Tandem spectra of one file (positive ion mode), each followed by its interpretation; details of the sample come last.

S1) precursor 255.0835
m/z 133.085: 63 <C6H13O3+ loss of C4H3NaO3>; 167.070: 24 <C9H11O3+ loss of CH5NaO3>; 170.214: 25; 195.101: 26; 209.117: 23; 237.073: 215 <C10H14NaO5+ loss of H2O>; 237.109: 36; 243.206: 21; 255.083: 1000 <C10H16NaO6+ (precursor)>.
Identity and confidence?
C10H16NaO6+; most likely C10H16O6 as [M+Na]+. No structure assigned. tR 154 s.

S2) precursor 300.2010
m/z 66.002: 179; 87.959: 186; 89.059: 830 <C4H9O2+>; 97.065: 221 <C6H9O+>; 133.085: 1000 <C6H13O3+ loss of C6H17NO4>; 136.982: 173; 152.084: 191; 156.071: 199; 177.112: 375; 179.956: 180; 212.133: 388; 279.969: 191; 283.175: 614 <C12H27O7+ loss of NH3>.
Annotation?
Tentatively Hexaethylene glycol, OCCOCCOCCOCCOCCOCCO or a related isomer (C12H26O7, [M+NH4]+). This scan alone may not settle the call. tR 158 s.
Candidates for C12H26O7 [M+NH4]+, with the chance of each: Hexaethylene glycol, OCCOCCOCCOCCOCCOCCO, p=0.24; other, p=0.76

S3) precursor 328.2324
m/z 89.059: 758 <C4H9O2+>; 107.070: 78 <C4H11O3+>; 133.085: 1000 <C6H13O3+ loss of C8H21NO4>; 151.096: 46 <C6H15O4+ loss of C8H19NO3>; 177.111: 379 <C8H17O4+ loss of C6H17NO3>; 195.122: 111 <C8H19O5+ loss of C6H15NO2>; 239.148: 116 <C10H23O6+ loss of C4H11NO>; 283.174: 970 <C12H27O7+ loss of C2H7N>.
What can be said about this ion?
Tentatively CCOCCOCCOCCOCCOCCOCCO (C14H30O7, [M+NH4]+). tR 156 s.
Candidates for C14H30O7 [M+NH4]+, with the chance of each: CCOCCOCCOCCOCCOCCOCCO, p=0.63; other, p=0.37

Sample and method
Instrument: LTQ Orbitrap Elite
Study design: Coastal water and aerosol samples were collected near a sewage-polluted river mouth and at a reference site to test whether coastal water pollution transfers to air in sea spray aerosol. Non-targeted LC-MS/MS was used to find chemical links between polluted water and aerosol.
Run type: standard
Material: sea spray aerosol on filter
Study: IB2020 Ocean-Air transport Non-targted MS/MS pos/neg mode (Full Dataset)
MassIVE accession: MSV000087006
